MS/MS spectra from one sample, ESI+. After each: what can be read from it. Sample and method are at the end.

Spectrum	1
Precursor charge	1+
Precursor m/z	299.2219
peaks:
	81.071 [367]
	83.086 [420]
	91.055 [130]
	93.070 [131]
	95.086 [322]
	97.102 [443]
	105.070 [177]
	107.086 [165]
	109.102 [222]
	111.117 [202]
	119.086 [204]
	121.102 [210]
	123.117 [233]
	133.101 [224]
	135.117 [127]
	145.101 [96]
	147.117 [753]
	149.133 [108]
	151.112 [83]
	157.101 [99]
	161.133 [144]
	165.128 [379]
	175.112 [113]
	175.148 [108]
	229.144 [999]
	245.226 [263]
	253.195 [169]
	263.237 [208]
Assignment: Tentative composition C17H31O4+. This scan alone may not settle the call. Estimated probability 0.81. Retention time: 9.5 min.
Assigned peaks: 229.144 C12H21O4+ loss of C5H10; 165.128 C11H17O+; 161.133 C12H17+; 157.101 C12H13+; 151.112 C10H15O+; 149.133 C11H17+; 147.117 C11H15+; 145.101 C11H13+; 135.117 C10H15+; 133.101 C10H13+; 123.117 C9H15+; 121.102 C9H13+; 119.086 C9H11+; 111.117 C8H15+; 109.102 C8H13+; 107.086 C8H11+; 105.070 C8H9+; 97.102 C7H13+; 95.086 C7H11+; 93.070 C7H9+; 91.055 C7H7+; 83.086 C6H11+; 81.071 C6H9+

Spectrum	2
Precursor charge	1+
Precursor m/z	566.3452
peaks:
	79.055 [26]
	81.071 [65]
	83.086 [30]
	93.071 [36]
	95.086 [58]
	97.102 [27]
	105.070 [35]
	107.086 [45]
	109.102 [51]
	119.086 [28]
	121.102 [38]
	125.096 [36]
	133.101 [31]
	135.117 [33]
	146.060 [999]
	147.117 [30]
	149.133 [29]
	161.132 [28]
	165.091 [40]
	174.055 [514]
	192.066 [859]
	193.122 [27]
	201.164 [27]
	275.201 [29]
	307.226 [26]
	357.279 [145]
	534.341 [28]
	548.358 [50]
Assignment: Ion C34H48NO6+, likely [M+H]+ of C34H47NO6; structure open. Estimated probability 0.88. Retention time: 9.6 min.
Ranked candidates for C34H47NO6 [M+H]+: CC(CCC(=O)O)C1CCC2C3C(O)CC4CC(OC(=O)CC5C(=O)Nc6ccccc65)CCC4(C)C3CCC12C (in silico): 0.17; CC(CCC(=O)O)C1CCC2C3CC(O)C4CC(OC(=O)CC5C(=O)Nc6ccccc65)CCC4(C)C3CCC12C (in silico): 0.05; other: 0.78
Assigned peaks: 357.279 C24H37O2+; 192.066 C10H10NO3+; 174.055 C10H8NO2+; 146.060 C9H8NO+; 109.102 C8H13+; 107.086 C8H11+; 95.086 C7H11+; 81.071 C6H9+

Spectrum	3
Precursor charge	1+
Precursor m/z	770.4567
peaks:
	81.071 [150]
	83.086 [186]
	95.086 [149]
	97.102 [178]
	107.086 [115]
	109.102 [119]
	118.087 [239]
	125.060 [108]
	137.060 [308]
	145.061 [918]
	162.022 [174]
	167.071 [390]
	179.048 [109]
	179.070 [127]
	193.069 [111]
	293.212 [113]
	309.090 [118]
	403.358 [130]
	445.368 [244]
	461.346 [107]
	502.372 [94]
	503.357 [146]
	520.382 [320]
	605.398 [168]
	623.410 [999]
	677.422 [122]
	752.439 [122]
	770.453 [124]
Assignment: Low-mass fragments fit 145.061 C5H9N2O3+, 125.060 C7H9O2+, 118.087 C5H12NO2+, 109.102 C8H13+, 107.086 C8H11+, 97.102 C7H13+, 95.086 C7H11+, 83.086 C6H11+, 81.071 C6H9+. Retention time: 9.6 min.

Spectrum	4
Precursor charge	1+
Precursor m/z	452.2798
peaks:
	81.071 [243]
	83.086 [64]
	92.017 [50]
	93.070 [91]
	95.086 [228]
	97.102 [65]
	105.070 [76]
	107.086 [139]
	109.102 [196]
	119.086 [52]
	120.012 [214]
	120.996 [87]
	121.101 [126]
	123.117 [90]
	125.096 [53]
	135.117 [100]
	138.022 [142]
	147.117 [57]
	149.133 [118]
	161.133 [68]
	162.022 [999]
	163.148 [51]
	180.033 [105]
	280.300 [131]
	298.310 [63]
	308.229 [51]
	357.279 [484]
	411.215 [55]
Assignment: Low-mass fragments fit 163.148 C12H19+, 161.133 C12H17+, 149.133 C11H17+, 147.117 C11H15+, 135.117 C10H15+, 125.096 C8H13O+, 123.117 C9H15+, 121.101 C9H13+, 119.086 C9H11+, 109.102 C8H13+, 107.086 C8H11+, 105.070 C8H9+, 97.102 C7H13+, 95.086 C7H11+, 93.070 C7H9+, 83.086 C6H11+, 81.071 C6H9+. Retention time: 9.6 min.

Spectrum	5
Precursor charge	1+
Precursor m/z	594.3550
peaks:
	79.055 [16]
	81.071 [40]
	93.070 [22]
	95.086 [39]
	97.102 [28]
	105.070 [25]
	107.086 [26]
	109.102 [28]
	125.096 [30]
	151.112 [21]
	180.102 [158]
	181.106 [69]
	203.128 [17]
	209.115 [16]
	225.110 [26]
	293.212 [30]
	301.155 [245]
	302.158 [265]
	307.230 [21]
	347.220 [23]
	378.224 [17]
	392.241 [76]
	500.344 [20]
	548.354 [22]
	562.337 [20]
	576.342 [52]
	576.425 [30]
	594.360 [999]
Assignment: Low-mass fragments fit 125.096 C8H13O+, 109.102 C8H13+, 107.086 C8H11+, 105.070 C8H9+, 97.102 C7H13+, 95.086 C7H11+, 93.070 C7H9+, 81.071 C6H9+, 79.055 C6H7+. Ranked ion formulas (unconfirmed): C30H54NNaO7P+ (score 0.28, explains 87%). Retention time: 9.6 min.

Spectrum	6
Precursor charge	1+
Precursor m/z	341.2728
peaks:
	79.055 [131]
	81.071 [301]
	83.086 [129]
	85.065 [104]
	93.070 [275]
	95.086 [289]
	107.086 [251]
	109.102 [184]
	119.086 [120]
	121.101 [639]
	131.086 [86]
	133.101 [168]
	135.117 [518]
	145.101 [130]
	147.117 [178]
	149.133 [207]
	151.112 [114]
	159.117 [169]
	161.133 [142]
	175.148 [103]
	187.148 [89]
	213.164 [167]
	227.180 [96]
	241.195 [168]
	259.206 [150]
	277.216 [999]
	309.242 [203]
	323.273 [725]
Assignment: Low-mass fragments fit 149.133 C11H17+, 135.117 C10H15+, 133.101 C10H13+, 131.086 C10H11+, 121.101 C9H13+, 119.086 C9H11+, 109.102 C8H13+, 107.086 C8H11+, 95.086 C7H11+, 93.070 C7H9+, 85.065 C5H9O+, 83.086 C6H11+, 81.071 C6H9+, 79.055 C6H7+. Retention time: 9.6 min.

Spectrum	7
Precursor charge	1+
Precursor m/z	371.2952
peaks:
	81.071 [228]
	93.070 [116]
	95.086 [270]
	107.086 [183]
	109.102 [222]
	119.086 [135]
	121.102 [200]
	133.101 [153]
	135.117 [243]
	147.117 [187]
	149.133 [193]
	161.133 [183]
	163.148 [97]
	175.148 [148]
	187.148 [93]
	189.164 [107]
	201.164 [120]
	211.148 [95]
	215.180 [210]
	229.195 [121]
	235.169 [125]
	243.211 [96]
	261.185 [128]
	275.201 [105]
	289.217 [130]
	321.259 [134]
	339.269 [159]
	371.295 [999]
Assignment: [M+H-2H2O]+ of C25H42O4; probably Methyl Deoxycholate, COC(=O)CCC(C)C1CCC2C3CCC4CC(O)CCC4(C)C3CC(O)C12C or a near isomer. Likely class: Steroids and steroid derivatives. Estimated probability 0.84. Retention time: 9.6 min.
Ranked candidates: Methyl Deoxycholate, COC(=O)CCC(C)C1CCC2C3CCC4CC(O)CCC4(C)C3CC(O)C12C as [M+H-2H2O]+: 0.36; COC(=O)CCC(C)C1CCC2C3C(O)CC4CC(O)CCC4(C)C3CCC12C as [M+H-2H2O]+: 0.06; COC(=O)CCC(C)C1CCC2C3CCC4C=CCCC4(C)C3CC(O)C12C as [M+H-H2O]+: 0.05; COC(=O)CCC(C)C1CCC2C3CCC4CC(O)CCC4(C)C3C(O)CC12C as [M+H-2H2O]+: 0.05; CC(CCC(=O)O)C1(C)CCC2C3C(O)CC4CC(O)CCC4(C)C3CCC21C as [M+H-2H2O]+: 0.03; other: 0.45
Assigned peaks: 371.295 C25H39O2+ precursor; 339.269 C24H35O+ loss of CH4O; 321.259 C24H33+ loss of CH6O2; 289.217 C19H29O2+ loss of C6H10; 275.201 C18H27O2+ loss of C7H12; 261.185 C17H25O2+; 243.211 C18H27+; 235.169 C15H23O2+; 229.195 C17H25+; 215.180 C16H23+; 211.148 C16H19+; 201.164 C15H21+; 189.164 C14H21+; 187.148 C14H19+; 175.148 C13H19+; 163.148 C12H19+; 161.133 C12H17+; 149.133 C11H17+; 147.117 C11H15+; 135.117 C10H15+; 133.101 C10H13+; 121.102 C9H13+; 119.086 C9H11+; 109.102 C8H13+; 107.086 C8H11+; 95.086 C7H11+; 93.070 C7H9+; 81.071 C6H9+

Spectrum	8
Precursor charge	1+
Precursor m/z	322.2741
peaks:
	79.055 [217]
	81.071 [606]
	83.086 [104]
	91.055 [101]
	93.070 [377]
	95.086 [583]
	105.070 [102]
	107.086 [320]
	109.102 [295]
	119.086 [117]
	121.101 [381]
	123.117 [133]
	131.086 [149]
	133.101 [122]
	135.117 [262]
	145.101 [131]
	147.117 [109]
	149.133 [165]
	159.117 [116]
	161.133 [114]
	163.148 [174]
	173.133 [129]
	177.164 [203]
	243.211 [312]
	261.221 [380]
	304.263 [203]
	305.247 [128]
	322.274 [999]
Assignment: Tentatively the lipid NAE 18:3 (C20H35NO2, [M+H]+). Estimated probability 0.58. Retention time: 9.6 min.
Assigned peaks: 322.274 C20H36NO2+ precursor; 305.247 C20H33O2+ loss of NH3; 304.263 C20H34NO+ loss of H2O; 261.221 C18H29O+ loss of C2H7NO; 243.211 C18H27+ loss of C2H9NO2; 177.164 C13H21+; 173.133 C13H17+; 163.148 C12H19+; 161.133 C12H17+; 159.117 C12H15+; 149.133 C11H17+; 147.117 C11H15+; 145.101 C11H13+; 135.117 C10H15+; 133.101 C10H13+; 131.086 C10H11+; 123.117 C9H15+; 121.101 C9H13+; 119.086 C9H11+; 109.102 C8H13+; 107.086 C8H11+; 105.070 C8H9+; 95.086 C7H11+; 93.070 C7H9+; 91.055 C7H7+; 83.086 C6H11+; 81.071 C6H9+; 79.055 C6H7+

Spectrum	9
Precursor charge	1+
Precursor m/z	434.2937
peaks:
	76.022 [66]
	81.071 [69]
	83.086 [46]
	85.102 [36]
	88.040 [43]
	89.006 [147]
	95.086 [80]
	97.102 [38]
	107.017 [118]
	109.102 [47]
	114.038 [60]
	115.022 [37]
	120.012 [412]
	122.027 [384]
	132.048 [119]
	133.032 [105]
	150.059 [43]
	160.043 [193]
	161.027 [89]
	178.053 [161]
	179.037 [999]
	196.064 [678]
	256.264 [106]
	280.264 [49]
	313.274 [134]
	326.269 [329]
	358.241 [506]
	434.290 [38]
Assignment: Tentatively CCCCCCCCCCCCCCCC(=O)NC(CSCC(O)CO)C(=O)O or a related isomer (C22H43NO5S, [M+H]+). Likely class: Carboxylic acids and derivatives. Estimated probability 0.50. Retention time: 9.6 min.
Ranked candidates for C22H43NO5S [M+H]+: CCCCCCCCCCCCCCCC(=O)NC(CSCC(O)CO)C(=O)O: 0.50; CCCCCCCCCCCCCCCC(=O)NC(CSC(CO)CO)C(=O)O: 0.09; other: 0.41
Assigned peaks: 434.290 C22H44NO5S+ precursor; 358.241 C19H36NO3S+ loss of C3H8O2; 326.269 C19H36NO3+; 313.274 C19H37O3+; 280.264 C18H34NO+; 256.264 C16H34NO+; 196.064 C6H14NO4S+; 179.037 C6H11O4S+; 178.053 C6H12NO3S+; 161.027 C6H9O3S+; 160.043 C6H10NO2S+; 150.059 C5H12NO2S+; 133.032 C5H9O2S+; 132.048 C5H10NOS+; 122.027 C3H8NO2S+; 120.012 C3H6NO2S+; 114.038 C5H8NS+; 109.102 C8H13+; 107.017 C3H7O2S+; 95.086 C7H11+; 89.006 C3H5OS+; 88.040 C3H6NO2+; 83.086 C6H11+; 81.071 C6H9+; 76.022 C2H6NS+

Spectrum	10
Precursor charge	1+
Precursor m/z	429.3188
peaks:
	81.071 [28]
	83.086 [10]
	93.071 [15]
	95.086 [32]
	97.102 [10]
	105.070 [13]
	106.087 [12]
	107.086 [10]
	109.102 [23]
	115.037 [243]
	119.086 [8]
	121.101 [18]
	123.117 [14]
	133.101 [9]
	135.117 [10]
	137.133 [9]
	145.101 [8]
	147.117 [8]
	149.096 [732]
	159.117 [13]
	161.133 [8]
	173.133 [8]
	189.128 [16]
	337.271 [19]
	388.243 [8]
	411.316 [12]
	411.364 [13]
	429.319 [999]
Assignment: Ion C22H46NaO6+, likely [M+Na]+ of C22H46O6; structure open. Estimated probability 0.73. Retention time: 9.7 min.
Assigned peaks: 429.319 C22H46NaO6+ precursor; 149.096 C10H13O+; 115.037 C3H8NaO3+; 95.086 C7H11+

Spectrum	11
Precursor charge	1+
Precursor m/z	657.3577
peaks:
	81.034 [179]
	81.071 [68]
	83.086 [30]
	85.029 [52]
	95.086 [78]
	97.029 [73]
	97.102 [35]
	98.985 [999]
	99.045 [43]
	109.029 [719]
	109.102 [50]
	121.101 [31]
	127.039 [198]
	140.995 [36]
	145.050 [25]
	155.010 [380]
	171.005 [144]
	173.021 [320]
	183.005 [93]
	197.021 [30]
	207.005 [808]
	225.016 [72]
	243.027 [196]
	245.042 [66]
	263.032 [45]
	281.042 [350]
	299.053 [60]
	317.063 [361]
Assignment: Low-mass fragments fit 127.039 C6H7O3+, 109.102 C8H13+, 109.029 C6H5O2+, 97.029 C5H5O2+, 95.086 C7H11+, 85.029 C4H5O2+, 81.071 C6H9+, 81.034 C5H5O+. Retention time: 9.7 min.

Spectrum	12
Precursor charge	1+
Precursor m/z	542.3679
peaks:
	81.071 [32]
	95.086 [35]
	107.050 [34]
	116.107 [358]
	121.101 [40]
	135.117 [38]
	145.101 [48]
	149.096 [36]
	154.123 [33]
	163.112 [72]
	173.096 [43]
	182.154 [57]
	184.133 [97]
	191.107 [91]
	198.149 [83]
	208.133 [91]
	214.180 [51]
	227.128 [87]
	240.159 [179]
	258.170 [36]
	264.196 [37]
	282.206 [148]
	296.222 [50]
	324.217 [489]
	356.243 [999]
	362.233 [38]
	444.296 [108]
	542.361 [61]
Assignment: Low-mass fragments fit 116.107 C6H14NO+. Ranked ion formulas (unconfirmed): C29H52NO8+ (score 0.41, explains 97%). Retention time: 9.7 min.

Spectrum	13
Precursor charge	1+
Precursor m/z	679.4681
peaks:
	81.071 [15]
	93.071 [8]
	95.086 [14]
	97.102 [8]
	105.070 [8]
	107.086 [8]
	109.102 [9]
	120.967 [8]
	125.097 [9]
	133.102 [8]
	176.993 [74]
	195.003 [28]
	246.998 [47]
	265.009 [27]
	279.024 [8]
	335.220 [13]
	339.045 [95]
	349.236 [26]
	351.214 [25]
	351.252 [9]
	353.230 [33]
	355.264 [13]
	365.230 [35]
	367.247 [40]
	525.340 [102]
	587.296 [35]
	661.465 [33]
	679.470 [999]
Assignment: Low-mass fragments fit 133.102 C10H13+, 125.097 C8H13O+, 109.102 C8H13+, 107.086 C8H11+, 105.070 C8H9+, 97.102 C7H13+, 95.086 C7H11+, 93.071 C7H9+, 81.071 C6H9+. Retention time: 9.7 min.

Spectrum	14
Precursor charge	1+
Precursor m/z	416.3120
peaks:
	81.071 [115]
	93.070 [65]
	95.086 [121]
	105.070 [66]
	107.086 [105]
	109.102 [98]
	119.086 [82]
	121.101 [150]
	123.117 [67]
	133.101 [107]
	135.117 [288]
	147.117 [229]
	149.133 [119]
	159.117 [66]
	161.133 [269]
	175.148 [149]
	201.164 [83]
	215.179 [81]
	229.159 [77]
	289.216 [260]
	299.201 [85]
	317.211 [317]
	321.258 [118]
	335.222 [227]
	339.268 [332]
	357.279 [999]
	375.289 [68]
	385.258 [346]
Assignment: Low-mass fragments fit 161.133 C12H17+, 159.117 C12H15+, 149.133 C11H17+, 147.117 C11H15+, 135.117 C10H15+, 133.101 C10H13+, 123.117 C9H15+, 121.101 C9H13+, 119.086 C9H11+, 109.102 C8H13+, 107.086 C8H11+, 105.070 C8H9+, 95.086 C7H11+, 93.070 C7H9+, 81.071 C6H9+. Retention time: 9.7 min.

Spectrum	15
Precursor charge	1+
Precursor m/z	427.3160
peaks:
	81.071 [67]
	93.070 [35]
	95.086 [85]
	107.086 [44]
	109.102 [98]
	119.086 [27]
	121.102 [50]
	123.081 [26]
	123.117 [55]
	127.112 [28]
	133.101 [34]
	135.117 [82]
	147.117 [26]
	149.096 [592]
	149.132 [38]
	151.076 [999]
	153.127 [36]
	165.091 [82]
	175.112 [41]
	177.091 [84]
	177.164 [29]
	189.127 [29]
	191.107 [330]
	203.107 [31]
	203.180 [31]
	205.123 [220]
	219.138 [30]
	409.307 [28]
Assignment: Low-mass fragments fit 149.096 C10H13O+, 135.117 C10H15+, 123.117 C9H15+, 121.102 C9H13+, 109.102 C8H13+, 95.086 C7H11+, 81.071 C6H9+. Retention time: 9.7 min.

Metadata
Organism or sample type: Mus musculus
Mass spectrometer: Q Exactive
Preparation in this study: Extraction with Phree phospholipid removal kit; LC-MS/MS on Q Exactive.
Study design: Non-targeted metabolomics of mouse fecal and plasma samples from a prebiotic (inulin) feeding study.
Material: feces
Treatment: inulin prebiotic
Extract: Phree phospholipid removal kit
Study: Plasma and Fecal Samples
Keywords: metabolomics, plasma
